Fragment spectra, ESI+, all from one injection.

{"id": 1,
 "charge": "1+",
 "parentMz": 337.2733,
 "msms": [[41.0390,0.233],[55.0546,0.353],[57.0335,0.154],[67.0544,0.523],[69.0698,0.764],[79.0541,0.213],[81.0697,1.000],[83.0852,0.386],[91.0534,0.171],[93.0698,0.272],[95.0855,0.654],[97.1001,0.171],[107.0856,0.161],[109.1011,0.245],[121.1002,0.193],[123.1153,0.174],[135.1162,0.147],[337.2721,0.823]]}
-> A weak lead: MG 18:2, C21H38O4, [M+H-H2O]+.
Annotated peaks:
- 41.0390 C3H5+
- 55.0546 C4H7+
- 57.0335 C3H5O+
- 67.0544 C5H7+
- 69.0698 C5H9+
- 79.0541 C6H7+
- 81.0697 C6H9+
- 83.0852 C6H11+
- 91.0534 C7H7+
- 93.0698 C7H9+
- 95.0855 C7H11+
- 97.1001 C7H13+
- 107.0856 C8H11+
- 109.1011 C8H13+
- 121.1002 C9H13+
- 135.1162 C10H15+
- 337.2721 C21H37O3+ precursor

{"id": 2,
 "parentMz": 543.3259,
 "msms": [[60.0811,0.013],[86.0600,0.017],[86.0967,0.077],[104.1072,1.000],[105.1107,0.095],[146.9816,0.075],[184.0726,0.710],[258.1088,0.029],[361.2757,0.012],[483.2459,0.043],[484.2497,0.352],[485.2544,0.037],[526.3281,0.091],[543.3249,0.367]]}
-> Fragments with one fitting formula: 104.1072 C5H14NO+, 86.0967 C5H12N+.

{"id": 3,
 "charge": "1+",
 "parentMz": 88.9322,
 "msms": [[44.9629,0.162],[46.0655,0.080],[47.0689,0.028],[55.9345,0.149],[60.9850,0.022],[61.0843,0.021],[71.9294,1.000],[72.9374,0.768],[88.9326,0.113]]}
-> Likely inorganic or metal-containing ion.

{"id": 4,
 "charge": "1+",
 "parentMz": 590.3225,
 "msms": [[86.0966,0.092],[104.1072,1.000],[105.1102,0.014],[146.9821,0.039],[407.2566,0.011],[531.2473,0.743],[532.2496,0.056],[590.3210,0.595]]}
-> A weak lead: LPC 22:6, C30H50NO7P, [M+Na]+.
Annotated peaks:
- 86.0966 C5H12N+
- 104.1072 C5H14NO+
- 531.2473 C27H41NaO7P+ loss of C3H9N
- 590.3210 C30H50NNaO7P+ precursor

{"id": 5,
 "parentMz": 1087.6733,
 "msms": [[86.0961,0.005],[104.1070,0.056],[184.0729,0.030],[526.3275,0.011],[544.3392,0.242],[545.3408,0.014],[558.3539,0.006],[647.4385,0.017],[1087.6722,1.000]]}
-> Composition C56H101N2O14P2+; not identified further.

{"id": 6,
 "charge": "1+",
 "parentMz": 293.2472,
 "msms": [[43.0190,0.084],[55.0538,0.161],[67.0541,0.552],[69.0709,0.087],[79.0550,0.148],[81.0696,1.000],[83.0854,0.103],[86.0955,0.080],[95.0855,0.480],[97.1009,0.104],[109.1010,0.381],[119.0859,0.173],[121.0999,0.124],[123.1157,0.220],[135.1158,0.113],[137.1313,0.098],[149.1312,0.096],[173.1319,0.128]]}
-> A weak lead: FA 18:3 methyl ester, C19H32O2, [M+H]+.
Annotated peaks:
- 55.0538 C4H7+
- 67.0541 C5H7+
- 79.0550 C6H7+
- 81.0696 C6H9+
- 83.0854 C6H11+
- 95.0855 C7H11+
- 97.1009 C7H13+
- 109.1010 C8H13+
- 119.0859 C9H11+
- 121.0999 C9H13+
- 123.1157 C9H15+
- 135.1158 C10H15+
- 137.1313 C10H17+
- 149.1312 C11H17+

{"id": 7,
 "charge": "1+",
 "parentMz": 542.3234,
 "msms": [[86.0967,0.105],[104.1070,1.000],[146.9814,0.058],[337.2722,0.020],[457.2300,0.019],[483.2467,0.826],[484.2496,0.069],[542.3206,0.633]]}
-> Likely formula C26H50NO7P ([M+Na]+, ion C26H50NNaO7P+). Class: Glycerophospholipids.
Annotated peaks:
- 86.0967 C5H12N+
- 104.1070 C5H14NO+
- 146.9814 C2H5NaO4P+
- 483.2467 C23H41NaO7P+ loss of C3H9N
- 542.3206 C26H50NNaO7P+ precursor

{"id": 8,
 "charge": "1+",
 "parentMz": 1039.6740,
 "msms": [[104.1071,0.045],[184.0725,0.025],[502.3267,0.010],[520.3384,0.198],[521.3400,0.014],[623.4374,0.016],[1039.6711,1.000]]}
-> Tentative composition C52H101N2O14P2+.

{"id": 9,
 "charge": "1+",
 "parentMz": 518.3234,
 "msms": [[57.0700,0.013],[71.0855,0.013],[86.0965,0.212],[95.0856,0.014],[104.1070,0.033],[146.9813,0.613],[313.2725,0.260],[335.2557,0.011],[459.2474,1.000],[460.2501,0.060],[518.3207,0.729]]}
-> Likely the lipid LPC 16:0 (C24H50NO7P, [M+Na]+).
Annotated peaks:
- 86.0965 C5H12N+
- 146.9813 C2H5NaO4P+
- 313.2725 C19H37O3+
- 459.2474 C21H41NaO7P+ loss of C3H9N
- 518.3207 C24H50NNaO7P+ precursor

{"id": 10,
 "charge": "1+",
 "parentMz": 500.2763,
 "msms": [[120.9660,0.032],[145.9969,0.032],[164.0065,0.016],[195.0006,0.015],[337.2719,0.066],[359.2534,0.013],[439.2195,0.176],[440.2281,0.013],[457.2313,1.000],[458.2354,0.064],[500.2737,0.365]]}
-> A weak lead: LPE 18:2, C23H44NO7P, [M+Na]+.
Annotated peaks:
- 439.2195 C21H37NaO6P+ loss of C2H7NO
- 457.2313 C21H39NaO7P+ loss of C2H5N
- 500.2737 C23H44NNaO7P+ precursor

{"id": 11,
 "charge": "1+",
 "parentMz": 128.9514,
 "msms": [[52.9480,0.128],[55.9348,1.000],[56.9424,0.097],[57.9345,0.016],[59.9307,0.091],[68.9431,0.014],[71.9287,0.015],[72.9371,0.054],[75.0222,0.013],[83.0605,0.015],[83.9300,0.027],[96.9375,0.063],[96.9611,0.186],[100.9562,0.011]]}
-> Likely inorganic or metal-containing ion.

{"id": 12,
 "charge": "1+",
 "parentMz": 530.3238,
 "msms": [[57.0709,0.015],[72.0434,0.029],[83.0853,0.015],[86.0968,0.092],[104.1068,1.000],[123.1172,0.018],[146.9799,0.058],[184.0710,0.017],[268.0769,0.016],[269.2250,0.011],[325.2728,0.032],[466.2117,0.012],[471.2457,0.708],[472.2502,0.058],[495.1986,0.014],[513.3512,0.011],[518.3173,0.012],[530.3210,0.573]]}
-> A weak lead: LPC 17:1, C25H50NO7P, [M+Na]+.
Annotated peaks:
- 86.0968 C5H12N+
- 104.1068 C5H14NO+
- 471.2457 C22H41NaO7P+ loss of C3H9N
- 530.3210 C25H50NNaO7P+ precursor

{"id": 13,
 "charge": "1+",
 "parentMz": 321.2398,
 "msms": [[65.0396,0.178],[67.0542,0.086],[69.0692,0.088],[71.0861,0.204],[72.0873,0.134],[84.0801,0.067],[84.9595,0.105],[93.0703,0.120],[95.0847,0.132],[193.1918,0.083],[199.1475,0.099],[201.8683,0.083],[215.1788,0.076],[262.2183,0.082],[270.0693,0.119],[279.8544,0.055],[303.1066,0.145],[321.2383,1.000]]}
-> Fragments with one fitting formula: 95.0847 C7H11+, 93.0703 C7H9+, 84.0801 C5H10N+, 69.0692 C5H9+, 67.0542 C5H7+.

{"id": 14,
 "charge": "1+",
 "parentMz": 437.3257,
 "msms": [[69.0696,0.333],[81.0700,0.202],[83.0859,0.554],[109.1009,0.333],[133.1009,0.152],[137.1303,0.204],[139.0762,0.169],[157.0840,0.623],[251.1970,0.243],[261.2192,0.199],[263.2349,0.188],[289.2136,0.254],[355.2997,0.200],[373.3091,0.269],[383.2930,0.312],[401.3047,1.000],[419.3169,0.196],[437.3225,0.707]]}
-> Losses from the precursor: 2 H2O to 401.3047, 3 H2O to 383.2930, CH2O2 + H2O to 373.3091. Fragments with one fitting formula: 133.1009 C10H13+, 109.1009 C8H13+, 83.0859 C6H11+, 81.0700 C6H9+, 69.0696 C5H9+.

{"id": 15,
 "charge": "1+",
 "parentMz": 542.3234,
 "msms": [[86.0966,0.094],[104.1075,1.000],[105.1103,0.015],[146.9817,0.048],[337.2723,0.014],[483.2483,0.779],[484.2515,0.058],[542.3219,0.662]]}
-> Likely formula C26H50NO7P ([M+Na]+, ion C26H50NNaO7P+). Class: Glycerophospholipids.
Annotated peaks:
- 86.0966 C5H12N+
- 104.1075 C5H14NO+
- 146.9817 C2H5NaO4P+
- 483.2483 C23H41NaO7P+ loss of C3H9N
- 542.3219 C26H50NNaO7P+ precursor

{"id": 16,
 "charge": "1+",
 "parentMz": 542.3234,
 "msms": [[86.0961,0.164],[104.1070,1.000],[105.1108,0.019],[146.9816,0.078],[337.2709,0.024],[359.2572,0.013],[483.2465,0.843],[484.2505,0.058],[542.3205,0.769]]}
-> Likely formula C26H50NO7P ([M+Na]+, ion C26H50NNaO7P+). Class: Glycerophospholipids.
Annotated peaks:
- 86.0961 C5H12N+
- 104.1070 C5H14NO+
- 146.9816 C2H5NaO4P+
- 483.2465 C23H41NaO7P+ loss of C3H9N
- 542.3205 C26H50NNaO7P+ precursor

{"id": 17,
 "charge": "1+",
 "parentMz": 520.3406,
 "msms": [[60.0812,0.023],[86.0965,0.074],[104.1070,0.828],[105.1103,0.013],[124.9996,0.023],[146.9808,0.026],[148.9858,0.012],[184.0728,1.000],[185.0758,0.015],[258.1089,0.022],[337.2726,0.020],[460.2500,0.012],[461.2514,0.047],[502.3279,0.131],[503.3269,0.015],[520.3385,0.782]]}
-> A weak lead: LPC 18:2, C26H50NO7P, [M+H]+.
Annotated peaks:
- 86.0965 C5H12N+
- 104.1070 C5H14NO+
- 184.0728 C5H15NO4P+
- 502.3279 C26H49NO6P+ loss of H2O
- 520.3385 C26H51NO7P+ precursor

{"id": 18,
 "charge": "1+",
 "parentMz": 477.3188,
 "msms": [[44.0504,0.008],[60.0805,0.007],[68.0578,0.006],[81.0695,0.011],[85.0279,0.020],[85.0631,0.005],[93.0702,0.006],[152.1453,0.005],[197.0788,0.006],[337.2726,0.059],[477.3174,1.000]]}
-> Fragments with one fitting formula: 93.0702 C7H9+, 85.0279 C4H5O2+, 81.0695 C6H9+, 60.0805 C3H10N+.

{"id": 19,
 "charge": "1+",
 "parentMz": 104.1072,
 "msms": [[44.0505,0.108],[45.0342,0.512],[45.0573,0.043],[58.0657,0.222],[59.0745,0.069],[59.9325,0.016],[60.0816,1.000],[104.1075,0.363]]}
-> Tentative composition C5H14NO+. The call may need more than this one scan.
Annotated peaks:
- 45.0342 C2H5O+ loss of C3H9N
- 58.0657 C3H8N+ loss of C2H6O
- 60.0816 C3H10N+ loss of C2H4O
- 104.1075 C5H14NO+ precursor

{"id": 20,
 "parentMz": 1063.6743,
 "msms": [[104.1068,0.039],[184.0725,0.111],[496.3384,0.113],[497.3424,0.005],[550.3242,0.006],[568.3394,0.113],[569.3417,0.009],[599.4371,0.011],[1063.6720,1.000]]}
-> Tentative composition C54H101N2O14P2+.
Annotated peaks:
- 104.1068 C5H14NO+
- 184.0725 C5H15NO4P+
- 496.3384 C24H51NO7P+
- 1063.6720 C54H101N2O14P2+ precursor

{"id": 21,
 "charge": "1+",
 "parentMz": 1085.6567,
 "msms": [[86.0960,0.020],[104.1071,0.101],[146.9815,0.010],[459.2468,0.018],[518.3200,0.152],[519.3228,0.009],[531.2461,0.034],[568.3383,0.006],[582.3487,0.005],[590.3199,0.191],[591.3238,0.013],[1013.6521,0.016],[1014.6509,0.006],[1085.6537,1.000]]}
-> Fragments with one fitting formula: 104.1071 C5H14NO+, 86.0960 C5H12N+.

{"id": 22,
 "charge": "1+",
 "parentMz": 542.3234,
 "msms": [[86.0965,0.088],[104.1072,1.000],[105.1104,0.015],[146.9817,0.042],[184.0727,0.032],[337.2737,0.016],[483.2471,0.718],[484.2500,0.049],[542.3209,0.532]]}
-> Likely formula C26H50NO7P ([M+Na]+, ion C26H50NNaO7P+). Class: Glycerophospholipids.
Annotated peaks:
- 86.0965 C5H12N+
- 104.1072 C5H14NO+
- 146.9817 C2H5NaO4P+
- 483.2471 C23H41NaO7P+ loss of C3H9N
- 542.3209 C26H50NNaO7P+ precursor

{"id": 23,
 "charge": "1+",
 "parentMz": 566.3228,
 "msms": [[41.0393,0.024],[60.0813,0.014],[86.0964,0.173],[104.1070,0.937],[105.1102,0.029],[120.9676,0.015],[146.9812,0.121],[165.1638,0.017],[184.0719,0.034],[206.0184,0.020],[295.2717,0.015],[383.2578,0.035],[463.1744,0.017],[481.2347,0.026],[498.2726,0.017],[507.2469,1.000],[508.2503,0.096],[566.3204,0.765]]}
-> Likely the lipid LPC 20:4 (C28H50NO7P, [M+Na]+).
Annotated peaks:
- 86.0964 C5H12N+
- 104.1070 C5H14NO+
- 146.9812 C2H5NaO4P+
- 507.2469 C25H41NaO7P+ loss of C3H9N
- 566.3204 C28H50NNaO7P+ precursor

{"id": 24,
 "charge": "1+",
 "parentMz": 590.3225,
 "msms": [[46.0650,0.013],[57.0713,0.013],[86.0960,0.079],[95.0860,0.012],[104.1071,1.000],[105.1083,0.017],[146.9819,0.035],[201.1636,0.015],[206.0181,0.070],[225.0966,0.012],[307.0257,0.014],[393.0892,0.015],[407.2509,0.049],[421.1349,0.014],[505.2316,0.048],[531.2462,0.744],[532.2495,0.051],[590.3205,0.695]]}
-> A weak lead: LPC 22:6, C30H50NO7P, [M+Na]+.
Annotated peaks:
- 86.0960 C5H12N+
- 104.1071 C5H14NO+
- 206.0181 C4H10NNaO5P+
- 407.2509 C18H41NaO6P+
- 505.2316 C25H39NaO7P+ loss of C5H11N
- 531.2462 C27H41NaO7P+ loss of C3H9N
- 590.3205 C30H50NNaO7P+ precursor

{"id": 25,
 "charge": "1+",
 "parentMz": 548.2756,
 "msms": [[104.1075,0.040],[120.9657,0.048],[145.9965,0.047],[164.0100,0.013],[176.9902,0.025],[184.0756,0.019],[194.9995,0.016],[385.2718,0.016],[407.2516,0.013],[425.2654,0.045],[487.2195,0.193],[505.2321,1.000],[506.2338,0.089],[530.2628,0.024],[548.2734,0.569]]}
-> Likely the lipid LPE 22:6 (C27H44NO7P, [M+Na]+).
Annotated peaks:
- 104.1075 C5H14NO+
- 145.9965 C2H6NNaO3P+
- 487.2195 C25H37NaO6P+ loss of C2H7NO
- 505.2321 C25H39NaO7P+ loss of C2H5N
- 548.2734 C27H44NNaO7P+ precursor

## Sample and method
Organism: Homo sapiens
Instrument: 6545 Q-TOF LC/MS
Dataset: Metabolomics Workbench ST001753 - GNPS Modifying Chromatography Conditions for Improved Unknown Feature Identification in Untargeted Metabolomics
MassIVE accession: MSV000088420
